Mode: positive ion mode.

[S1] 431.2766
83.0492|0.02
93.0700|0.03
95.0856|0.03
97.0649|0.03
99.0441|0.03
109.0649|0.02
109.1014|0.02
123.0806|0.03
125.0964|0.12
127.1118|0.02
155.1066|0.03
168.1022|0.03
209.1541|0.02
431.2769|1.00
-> Best ion formula, uncertain: C24H40NaO5+. This scan alone may not settle the call. Estimated probability 0.81. RT = 4.3 min.
Peak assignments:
83.0492 = C5H7O+
93.0700 = C7H9+
95.0856 = C7H11+
97.0649 = C6H9O+
99.0441 = C5H7O2+
109.0649 = C7H9O+
109.1014 = C8H13+
123.0806 = C8H11O+
125.0964 = C8H13O+
127.1118 = C8H15O+
155.1066 = C9H15O2+
209.1541 = C13H21O2+
431.2769 = C24H40NaO5+ precursor
